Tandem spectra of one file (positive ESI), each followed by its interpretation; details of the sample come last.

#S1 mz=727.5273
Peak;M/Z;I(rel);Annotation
1;95.0855;5;C7H11+
2;148.9968;13;
3;183.0399;9;C5H12O5P+
4;263.2354;7;C18H31O+
5;265.2517;7;C18H33O+
6;337.2727;8;C21H37O3+
7;339.2878;9;C21H39O3+
8;576.5047;5;
9;598.4902;8;
10;599.5018;6;C39H67O4+
11;601.5190;100;C39H69O4+
12;602.5228;47;
13;603.5298;12;C39H71O4+
14;724.4982;9;
Call: [M+H]+ of C41H75O8P; a weak lead is CCCCCC=CCC=CCCCCCCCC(=O)OC(COC(=O)CCCCCCCC=CCCCCCCCC)COP(=O)(O)OCC or something close to it. Retention time: 9.8 min.
Chance of each structure for C41H75O8P [M+H]+: CCCCCC=CCC=CCCCCCCCC(=O)OC(COC(=O)CCCCCCCC=CCCCCCCCC)COP(=O)(O)OCC, p=0.61; CCCCCC=CCC=CCCCCCCCCCC(=O)OC(COC(=O)CCCCCCCC=CCCCCCC)COP(=O)(O)OCC, p=0.04; something else, p=0.35

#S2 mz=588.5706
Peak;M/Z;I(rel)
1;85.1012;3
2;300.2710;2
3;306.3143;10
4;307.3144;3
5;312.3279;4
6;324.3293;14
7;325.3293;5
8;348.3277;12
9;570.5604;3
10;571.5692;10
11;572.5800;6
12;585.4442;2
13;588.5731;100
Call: Tentative composition C39H74NO2+. This scan alone may not settle the call. Retention time: 11.2 min.

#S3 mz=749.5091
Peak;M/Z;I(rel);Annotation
1;148.9966;96;C2H7NaO4P+
2;167.0075;10;C2H9NaO5P+
3;467.2518;8;
4;575.5054;10;
5;601.5188;28;C39H69O4+
6;602.5213;13;
7;603.5300;10;
8;605.5493;16;
9;606.5480;9;
10;623.5006;70;
11;624.5031;29;
12;625.5098;10;
13;746.4761;8;
14;749.5093;100;C41H75NaO8P+ (precursor)
Call: Likely formula C41H75O8P ([M+Na]+, ion C41H75NaO8P+). Retention time: 9.8 min.
Chance of each structure for C41H75O8P [M+Na]+: CCCCCC=CCC=CCCCCCCCC(=O)OC(COC(=O)CCCCCCCC=CCCCCCCCC)COP(=O)(O)OCC, p=0.30; CCCCCC=CCC=CCC=CCCCCCCC(=O)OC(COC(=O)CCCCCCCCCCCCCCC)COP(=O)(O)OCC, p=0.09; something else, p=0.61

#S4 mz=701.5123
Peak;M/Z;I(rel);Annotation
1;95.0844;5;C7H11+
2;109.0999;4;C8H13+
3;123.1166;4;C9H15+
4;137.1317;3;
5;183.0397;8;C5H12O5P+
6;239.2373;5;C16H31O+
7;263.2358;7;C18H31O+
8;313.2733;9;C19H37O3+
9;337.2733;6;C21H37O3+
10;575.5042;100;C37H67O4+
11;576.5064;46;
12;577.5097;9;
13;699.4738;10;
14;699.9793;9;
Call: [M+H]+ of C39H73O8P; a weak lead is 1-palmitoyl-2-linoleoyl-glycero-3-phosphoethanol, CCCCCC=CCC=CCCCCCCCC(=O)OC(COC(=O)CCCCCCCCCCCCCCC)COP(=O)(O)OCC or something close to it. Likely class: Glycerophospholipids. Retention time: 9.5 min.
Chance of each structure for C39H73O8P [M+H]+: 1-palmitoyl-2-linoleoyl-glycero-3-phosphoethanol, CCCCCC=CCC=CCCCCCCCC(=O)OC(COC(=O)CCCCCCCCCCCCCCC)COP(=O)(O)OCC, p=0.55; CCCCCC=CCC=CCCCCCCCC(=O)OCC(COP(=O)(O)OCC)OC(=O)CCCCCCCCCCCCCCC, p=0.13; CCCCCC=CCC=CCCCCCCCC(=O)OC(COC(=O)C(C)CCCCCCCCCCCCC)COP(=O)(O)OCC, p=0.03; something else, p=0.29

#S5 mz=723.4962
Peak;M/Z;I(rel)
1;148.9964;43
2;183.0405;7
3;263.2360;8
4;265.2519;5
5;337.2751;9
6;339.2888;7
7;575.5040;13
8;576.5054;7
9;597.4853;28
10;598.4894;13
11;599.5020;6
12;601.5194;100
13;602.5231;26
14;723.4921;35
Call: Tentative composition C39H73NaO8P+. Retention time: 10.3 min.

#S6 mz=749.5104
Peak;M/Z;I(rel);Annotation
1;148.9966;100;C2H7NaO4P+
2;167.0068;7;C2H9NaO5P+
3;467.2495;9;C23H41NaO6P+
4;469.2681;9;
5;575.5035;35;C37H67O4+
6;576.5073;13;
7;601.5189;28;C39H69O4+
8;602.5229;17;
9;605.5443;9;
10;623.5020;60;
11;624.5054;24;
12;625.5110;9;
13;746.4846;20;
14;749.5094;81;C41H75NaO8P+ (precursor)
Call: Likely formula C41H75O8P ([M+Na]+, ion C41H75NaO8P+). Retention time: 9.4 min.
Chance of each structure for C41H75O8P [M+Na]+: CCCCCC=CCC=CCCCCCCCC(=O)OC(COC(=O)CCCCCCCC=CCCCCCCCC)COP(=O)(O)OCC, p=0.30; CCCCCC=CCC=CCC=CCCCCCCC(=O)OC(COC(=O)CCCCCCCCCCCCCCC)COP(=O)(O)OCC, p=0.09; something else, p=0.61

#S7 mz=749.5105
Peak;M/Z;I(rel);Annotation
1;148.9965;100;C2H7NaO4P+
2;167.0070;8;C2H9NaO5P+
3;467.2523;7;
4;469.2677;7;
5;601.5184;25;C39H69O4+
6;602.5222;12;
7;603.5268;6;
8;623.4998;58;
9;624.5040;26;
10;625.5106;6;C39H70NaO4+
11;747.4915;4;
12;749.5092;83;C41H75NaO8P+ (precursor)
Call: Likely formula C41H75O8P ([M+Na]+, ion C41H75NaO8P+). Retention time: 10.7 min.
Chance of each structure for C41H75O8P [M+Na]+: CCCCCC=CCC=CCCCCCCCC(=O)OC(COC(=O)CCCCCCCC=CCCCCCCCC)COP(=O)(O)OCC, p=0.30; CCCCCC=CCC=CCC=CCCCCCCC(=O)OC(COC(=O)CCCCCCCCCCCCCCC)COP(=O)(O)OCC, p=0.09; something else, p=0.61

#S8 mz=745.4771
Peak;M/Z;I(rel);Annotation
1;148.9971;91;C2H7NaO4P+
2;167.0087;12;
3;301.2076;7;
4;325.2082;6;
5;467.2535;12;
6;469.2701;7;
7;489.2334;8;C25H39NaO6P+
8;599.5025;8;C39H67O4+
9;601.5199;76;C39H69O4+
10;602.5231;32;
11;621.4825;9;C39H66NaO4+
12;623.5037;67;
13;624.5079;21;
14;745.4759;100;C41H71NaO8P+ (precursor)
Call: Tentative composition C41H71NaO8P+. This scan alone may not settle the call. Retention time: 11.6 min.
Chance of each structure for C41H71O8P [M+Na]+: CCC=CCC=CCC=CCCCCCCCC(=O)OC(COC(=O)CCCCCCCC=CCC=CCCCCC)COP(=O)(O)OCC, p=0.26; something else, p=0.74

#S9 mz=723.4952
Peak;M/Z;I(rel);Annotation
1;148.9963;49;
2;183.0416;7;C5H12O5P+
3;263.2358;8;C18H31O+
4;337.2743;8;C21H37O3+
5;339.2903;10;
6;467.2537;6;C25H40O6P+
7;575.5039;18;C37H67O4+
8;576.5075;8;
9;597.4854;33;
10;598.4888;16;
11;599.4969;9;C39H67O4+
12;601.5189;100;C39H69O4+
13;602.5231;25;
14;723.4929;49;C41H72O8P+ (precursor)
Call: Likely formula C41H71O8P ([M+H]+, ion C41H72O8P+). This scan alone may not settle the call. Retention time: 10.8 min.
Chance of each structure for C41H71O8P [M+H]+: CCC=CCC=CCC=CCCCCCCCC(=O)OC(COC(=O)CCCCCCCC=CCC=CCCCCC)COP(=O)(O)OCC, p=0.42; something else, p=0.58

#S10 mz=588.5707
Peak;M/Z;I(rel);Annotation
1;306.3161;10;C21H40N+
2;307.3169;4;
3;308.3277;4;C21H42N+
4;324.3235;20;C21H42NO+
5;325.3223;4;
6;348.3273;6;
7;363.3487;3;
8;558.0148;4;
9;571.5631;9;C39H73NO+•
10;572.5632;4;
11;588.5712;100;C39H74NO2+ (precursor)
Call: Tentative composition C39H74NO2+. Retention time: 11.1 min.
Chance of each structure: N-methyl-N-[(Z)-3-oxoicos-11-enyl]octadec-9-enamide, CCCCCCCCC=CCCCCCCCC(=O)CCN(C)C(=O)CCCCCCCC=CCCCCCCCC as [M+H]+, p=0.11; dimethyl-octadec-9-enoyl-(2-oxononadec-10-enyl)azanium, CCCCCCCCC=CCCCCCCCC(=O)C[N+](C)(C)C(=O)CCCCCCCC=CCCCCCCCC as [M]+, p=0.07; N-[(Z)-octadec-9-enoyl]-N-propyloctadec-9-enamide, CCCCCCCCC=CCCCCCCCC(=O)N(CCC)C(=O)CCCCCCCC=CCCCCCCCC as [M+H]+, p=0.04; something else, p=0.78

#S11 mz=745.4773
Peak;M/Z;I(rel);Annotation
1;95.0873;6;
2;148.9962;100;C2H7NaO4P+
3;167.0078;7;C2H9NaO5P+
4;263.2371;6;C18H31O+
5;465.2422;6;
6;467.2520;14;
7;469.2686;8;
8;489.2393;11;
9;601.5190;72;C39H69O4+
10;602.5250;22;
11;621.4812;11;C39H66NaO4+
12;623.5025;58;C39H68NaO4+
13;624.5018;17;
14;745.4739;94;
Call: Likely formula C41H71O8P ([M+Na]+, ion C41H71NaO8P+). Likely class: Glycerophospholipids. This scan alone may not settle the call. Retention time: 11.5 min.
Chance of each structure for C41H71O8P [M+Na]+: CCC=CCC=CCC=CCCCCCCCC(=O)OC(COC(=O)CCCCCCCC=CCC=CCCCCC)COP(=O)(O)OCC, p=0.30; something else, p=0.70

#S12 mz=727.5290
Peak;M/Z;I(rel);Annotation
1;148.9966;15;
2;183.0417;8;C5H12O5P+
3;263.2357;6;C18H31O+
4;265.2509;5;C18H33O+
5;337.2707;8;C21H37O3+
6;339.2896;8;C21H39O3+
7;576.5090;6;
8;598.4871;9;
9;599.4991;9;C39H67O4+
10;601.5191;100;C39H69O4+
11;602.5228;42;
12;603.5279;13;
13;724.4982;13;
14;725.5013;5;
Call: [M+H]+ of C41H75O8P; a weak lead is CCCCCC=CCC=CCCCCCCCC(=O)OC(COC(=O)CCCCCCCC=CCCCCCCCC)COP(=O)(O)OCC or something close to it. Retention time: 9.4 min.
Chance of each structure for C41H75O8P [M+H]+: CCCCCC=CCC=CCCCCCCCC(=O)OC(COC(=O)CCCCCCCC=CCCCCCCCC)COP(=O)(O)OCC, p=0.61; CCCCCC=CCC=CCCCCCCCCCC(=O)OC(COC(=O)CCCCCCCC=CCCCCCC)COP(=O)(O)OCC, p=0.04; something else, p=0.35

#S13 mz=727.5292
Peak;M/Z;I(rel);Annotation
1;148.9967;12;
2;183.0399;6;C5H12O5P+
3;263.2347;7;C18H31O+
4;265.2519;7;C18H33O+
5;337.2752;10;
6;339.2864;7;C21H39O3+
7;576.5075;5;
8;598.4875;9;
9;599.5021;9;C39H67O4+
10;601.5186;100;C39H69O4+
11;602.5217;40;
12;603.5307;13;C39H71O4+
13;724.4988;13;
14;725.4941;5;
Call: [M+H]+ of C41H75O8P; a weak lead is CCCCCC=CCC=CCCCCCCCC(=O)OC(COC(=O)CCCCCCCC=CCCCCCCCC)COP(=O)(O)OCC or something close to it. Retention time: 9.3 min.
Chance of each structure for C41H75O8P [M+H]+: CCCCCC=CCC=CCCCCCCCC(=O)OC(COC(=O)CCCCCCCC=CCCCCCCCC)COP(=O)(O)OCC, p=0.61; CCCCCC=CCC=CCCCCCCCCCC(=O)OC(COC(=O)CCCCCCCC=CCCCCCC)COP(=O)(O)OCC, p=0.04; something else, p=0.35

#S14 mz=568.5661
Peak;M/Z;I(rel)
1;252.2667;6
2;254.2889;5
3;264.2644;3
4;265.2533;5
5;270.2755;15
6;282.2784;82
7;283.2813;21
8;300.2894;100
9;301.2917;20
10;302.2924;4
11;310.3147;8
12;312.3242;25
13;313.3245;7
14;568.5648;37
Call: Ranked ion formulas (unconfirmed): C36H74NO3+ (50% of fragment height). The first would be C36H73NO3 as [M+H]+. Assuming C36H74NO3+: main product ions: 312.3242 C20H42NO+, 300.2894 C18H38NO2+, 282.2784 C18H36NO+, 252.2667 C17H34N+. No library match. Retention time: 9.5 min.

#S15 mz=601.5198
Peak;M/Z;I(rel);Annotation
1;79.0518;4;
2;81.0716;6;
3;95.0857;9;C7H11+
4;109.1011;9;C8H13+
5;121.1005;12;C9H13+
6;123.1169;9;C9H15+
7;135.1139;17;
8;149.1326;8;C11H17+
9;161.1313;4;C12H17+
10;247.2466;5;
11;263.2354;11;C18H31O+
12;265.2501;10;C18H33O+
13;599.5146;7;
14;601.5178;100;
Call: Tentative composition C39H69O4+. Retention time: 10.0 min.

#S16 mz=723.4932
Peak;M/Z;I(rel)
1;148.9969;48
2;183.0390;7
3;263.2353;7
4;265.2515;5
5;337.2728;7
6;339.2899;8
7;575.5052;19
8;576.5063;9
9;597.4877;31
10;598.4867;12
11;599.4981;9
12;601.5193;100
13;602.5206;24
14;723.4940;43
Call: Tentative composition C39H73NaO8P+. Retention time: 9.8 min.

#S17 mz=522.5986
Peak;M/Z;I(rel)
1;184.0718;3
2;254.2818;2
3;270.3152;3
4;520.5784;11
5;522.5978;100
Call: Composition C36H76N+; not identified further. Retention time: 11.2 min.

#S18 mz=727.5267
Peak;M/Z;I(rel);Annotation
1;121.1019;5;
2;148.9966;17;
3;183.0388;8;
4;263.2362;9;C18H31O+
5;265.2516;7;C18H33O+
6;337.2739;10;C21H37O3+
7;339.2904;8;
8;576.5082;6;
9;598.4902;12;C39H66O4+•
10;599.5013;12;C39H67O4+
11;601.5194;100;C39H69O4+
12;602.5236;41;
13;603.5294;13;
14;724.4997;14;
Call: [M+H]+ of C41H75O8P; a weak lead is CCCCCC=CCC=CCCCCCCCC(=O)OC(COC(=O)CCCCCCCC=CCCCCCCCC)COP(=O)(O)OCC or something close to it. Retention time: 9.3 min.
Chance of each structure for C41H75O8P [M+H]+: CCCCCC=CCC=CCCCCCCCC(=O)OC(COC(=O)CCCCCCCC=CCCCCCCCC)COP(=O)(O)OCC, p=0.60; CCCCCC=CCC=CCCCCCCCCCC(=O)OC(COC(=O)CCCCCCCC=CCCCCCC)COP(=O)(O)OCC, p=0.04; something else, p=0.36

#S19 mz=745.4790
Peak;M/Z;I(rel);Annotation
1;87.0574;6;
2;148.9965;66;C2H7NaO4P+
3;167.0050;6;
4;301.2151;9;C20H29O2+
5;325.2100;7;
6;467.2529;16;
7;489.2362;10;C25H39NaO6P+
8;601.5221;50;
9;602.5201;22;
10;621.4860;6;C39H66NaO4+
11;623.4998;47;C39H68NaO4+
12;624.5063;14;C39H69NaO4+•
13;743.4594;6;
14;745.4755;100;C41H71NaO8P+ (precursor)
Call: Tentative composition C41H71NaO8P+. This ion alone may not settle the call. Retention time: 11.8 min.

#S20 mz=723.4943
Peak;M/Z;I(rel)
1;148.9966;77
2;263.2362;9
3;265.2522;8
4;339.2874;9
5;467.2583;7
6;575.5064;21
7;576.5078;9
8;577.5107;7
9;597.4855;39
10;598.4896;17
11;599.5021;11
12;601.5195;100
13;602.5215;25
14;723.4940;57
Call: Tentative composition C39H73NaO8P+. Retention time: 9.2 min.

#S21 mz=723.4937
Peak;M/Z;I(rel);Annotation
1;148.9971;100;C2H7NaO4P+
2;167.0078;9;C2H9NaO5P+
3;263.2364;6;C18H31O+
4;337.2638;6;
5;467.2525;6;C23H41NaO6P+
6;575.5038;25;C37H67O4+
7;576.5053;19;
8;577.5076;6;
9;597.4865;57;
10;598.4890;29;C37H67NaO4+•
11;599.4892;9;
12;601.5197;51;
13;602.5268;13;
14;723.4938;87;C39H73NaO8P+ (precursor)
Call: [M+Na]+ of C39H73O8P; a weak lead is CCCCCC=CCC=CCCCCCCCC(=O)OCC(COP(=O)(O)OCC)OC(=O)CCCCCCCCCCCCCCC or something close to it. Likely class: Glycerophospholipids. Retention time: 11.4 min.
Chance of each structure for C39H73O8P [M+Na]+: 1-palmitoyl-2-linoleoyl-glycero-3-phosphoethanol, CCCCCC=CCC=CCCCCCCCC(=O)OC(COC(=O)CCCCCCCCCCCCCCC)COP(=O)(O)OCC, p=0.30; CCCCCC=CCC=CCCCCCCCC(=O)OCC(COP(=O)(O)OCC)OC(=O)CCCCCCCCCCCCCCC, p=0.20; CCCCCC=CCC=CCCCCCCCC(=O)OC(COC(=O)C(C)CCCCCCCCCCCCC)COP(=O)(O)OCC, p=0.04; something else, p=0.46

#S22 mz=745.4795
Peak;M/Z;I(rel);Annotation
1;148.9964;67;C2H7NaO4P+
2;170.9776;7;
3;301.2083;7;
4;325.2066;6;
5;465.2406;5;
6;467.2550;13;C25H40O6P+
7;469.2683;8;
8;489.2386;6;C25H39NaO6P+
9;601.5190;49;C39H69O4+
10;602.5200;16;
11;623.5012;46;C39H68NaO4+
12;624.5092;11;C39H69NaO4+•
13;743.4575;5;
14;745.4758;100;C41H71NaO8P+ (precursor)
Call: Tentative composition C41H71NaO8P+. This ion alone may not settle the call. Retention time: 11.9 min.

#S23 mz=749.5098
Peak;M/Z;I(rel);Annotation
1;148.9966;100;C2H7NaO4P+
2;167.0078;9;C2H9NaO5P+
3;265.2501;4;
4;467.2499;6;C23H41NaO6P+
5;469.2665;9;
6;601.5182;29;C39H69O4+
7;602.5231;16;
8;603.5263;7;
9;605.5498;10;C39H73O4+
10;623.5000;57;
11;624.5056;28;
12;625.5124;7;C39H70NaO4+
13;746.4807;5;
14;749.5089;88;C41H75NaO8P+ (precursor)
Call: Likely formula C41H75O8P ([M+Na]+, ion C41H75NaO8P+). Retention time: 10.1 min.
Chance of each structure for C41H75O8P [M+Na]+: CCCCCC=CCC=CCCCCCCCC(=O)OC(COC(=O)CCCCCCCC=CCCCCCCCC)COP(=O)(O)OCC, p=0.30; CCCCCC=CCC=CCC=CCCCCCCC(=O)OC(COC(=O)CCCCCCCCCCCCCCC)COP(=O)(O)OCC, p=0.09; something else, p=0.61

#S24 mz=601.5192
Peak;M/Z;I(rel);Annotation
1;81.0707;5;
2;83.0866;4;
3;95.0847;15;C7H11+
4;107.0837;5;
5;109.1015;8;C8H13+
6;123.1167;9;C9H15+
7;133.1012;4;C10H13+
8;135.1170;13;C10H15+
9;149.1268;4;
10;153.1276;4;C10H17O+
11;263.2374;8;C18H31O+
12;265.2527;11;C18H33O+
13;266.2560;4;
14;601.5189;100;C39H69O4+ (precursor)
Call: Likely formula C39H70O5 ([M+H-H2O]+, ion C39H69O4+). Retention time: 10.6 min.

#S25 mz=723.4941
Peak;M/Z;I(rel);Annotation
1;148.9971;100;C2H7NaO4P+
2;167.0067;6;C2H9NaO5P+
3;467.2568;10;
4;575.5029;35;C37H67O4+
5;576.5055;13;
6;577.5129;6;
7;597.4877;55;
8;598.4902;28;
9;599.4963;7;
10;601.5181;15;C37H70NaO4+
11;602.5183;6;
12;685.4324;7;
13;721.4688;4;
14;723.4938;83;C39H73NaO8P+ (precursor)
Call: [M+Na]+ of C39H73O8P; a weak lead is CCCCCC=CCC=CCCCCCCCC(=O)OCC(COP(=O)(O)OCC)OC(=O)CCCCCCCCCCCCCCC or something close to it. Likely class: Glycerophospholipids. Retention time: 11.9 min.
Chance of each structure for C39H73O8P [M+Na]+: 1-palmitoyl-2-linoleoyl-glycero-3-phosphoethanol, CCCCCC=CCC=CCCCCCCCC(=O)OC(COC(=O)CCCCCCCCCCCCCCC)COP(=O)(O)OCC, p=0.30; CCCCCC=CCC=CCCCCCCCC(=O)OCC(COP(=O)(O)OCC)OC(=O)CCCCCCCCCCCCCCC, p=0.20; CCCCCC=CCC=CCCCCCCCC(=O)OC(COC(=O)C(C)CCCCCCCCCCCCC)COP(=O)(O)OCC, p=0.04; something else, p=0.46

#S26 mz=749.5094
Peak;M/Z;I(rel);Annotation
1;148.9967;100;C2H7NaO4P+
2;167.0077;9;C2H9NaO5P+
3;263.2332;4;C16H32NaO+
4;467.2533;10;
5;469.2722;8;
6;601.5209;32;
7;602.5215;15;
8;603.5260;7;
9;623.5020;68;
10;624.5051;32;
11;625.5099;8;
12;746.4789;11;
13;747.4925;8;
14;749.5098;95;C41H75NaO8P+ (precursor)
Call: Likely formula C41H75O8P ([M+Na]+, ion C41H75NaO8P+). Retention time: 11.1 min.
Chance of each structure for C41H75O8P [M+Na]+: CCCCCC=CCC=CCCCCCCCC(=O)OC(COC(=O)CCCCCCCC=CCCCCCCCC)COP(=O)(O)OCC, p=0.30; CCCCCC=CCC=CCC=CCCCCCCC(=O)OC(COC(=O)CCCCCCCCCCCCCCC)COP(=O)(O)OCC, p=0.09; something else, p=0.61

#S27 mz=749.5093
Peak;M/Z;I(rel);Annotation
1;148.9964;100;C2H7NaO4P+
2;167.0064;10;C2H9NaO5P+
3;467.2518;9;
4;469.2679;11;
5;601.5195;31;C39H69O4+
6;602.5223;13;
7;603.5316;5;
8;623.5016;73;
9;624.5055;36;
10;625.5101;9;
11;745.4803;6;
12;746.4797;28;
13;747.4915;15;
14;749.5103;95;C41H75NaO8P+ (precursor)
Call: Likely formula C41H75O8P ([M+Na]+, ion C41H75NaO8P+). Retention time: 11.7 min.
Chance of each structure for C41H75O8P [M+Na]+: CCCCCC=CCC=CCCCCCCCC(=O)OC(COC(=O)CCCCCCCC=CCCCCCCCC)COP(=O)(O)OCC, p=0.30; CCCCCC=CCC=CCC=CCCCCCCC(=O)OC(COC(=O)CCCCCCCCCCCCCCC)COP(=O)(O)OCC, p=0.09; something else, p=0.61

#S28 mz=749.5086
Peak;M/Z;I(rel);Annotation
1;148.9968;100;C2H7NaO4P+
2;167.0078;9;C2H9NaO5P+
3;184.0743;9;
4;469.2689;7;
5;575.5025;9;C37H67O4+
6;601.5204;32;C39H69O4+
7;602.5212;17;
8;603.5293;7;
9;605.5499;18;C39H73O4+
10;606.5522;11;
11;623.5018;66;
12;624.5054;29;
13;746.4831;9;
14;749.5090;95;C41H75NaO8P+ (precursor)
Call: Likely formula C41H75O8P ([M+Na]+, ion C41H75NaO8P+). Retention time: 9.8 min.
Chance of each structure for C41H75O8P [M+Na]+: CCCCCC=CCC=CCCCCCCCC(=O)OC(COC(=O)CCCCCCCC=CCCCCCCCC)COP(=O)(O)OCC, p=0.30; CCCCCC=CCC=CCC=CCCCCCCC(=O)OC(COC(=O)CCCCCCCCCCCCCCC)COP(=O)(O)OCC, p=0.09; something else, p=0.61

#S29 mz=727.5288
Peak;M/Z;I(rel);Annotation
1;109.1002;4;C8H13+
2;148.9963;11;
3;183.0399;8;C5H12O5P+
4;263.2360;9;C18H31O+
5;265.2513;5;C18H33O+
6;337.2731;8;C21H37O3+
7;339.2888;8;C21H39O3+
8;598.4888;10;
9;599.4977;6;C39H67O4+
10;601.5184;100;C39H69O4+
11;602.5226;49;
12;603.5300;12;C39H71O4+
13;724.4952;11;
14;725.5026;4;
Call: [M+H]+ of C41H75O8P; a weak lead is CCCCCC=CCC=CCCCCCCCC(=O)OC(COC(=O)CCCCCCCC=CCCCCCCCC)COP(=O)(O)OCC or something close to it. Retention time: 10.9 min.
Chance of each structure for C41H75O8P [M+H]+: CCCCCC=CCC=CCCCCCCCC(=O)OC(COC(=O)CCCCCCCC=CCCCCCCCC)COP(=O)(O)OCC, p=0.60; CCCCCC=CCC=CCCCCCCCCCC(=O)OC(COC(=O)CCCCCCCC=CCCCCCC)COP(=O)(O)OCC, p=0.04; something else, p=0.36

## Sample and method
Source given for the study: food metagenome
Mass spectrometer: maXis
Study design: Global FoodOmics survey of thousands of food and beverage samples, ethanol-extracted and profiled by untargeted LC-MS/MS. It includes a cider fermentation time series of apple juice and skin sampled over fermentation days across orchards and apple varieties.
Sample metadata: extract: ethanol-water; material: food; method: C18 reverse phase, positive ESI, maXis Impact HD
Study: GFOP - Food - Plate1-26;28
Tags: Food, Global FoodOmics, GFOP, Beverage
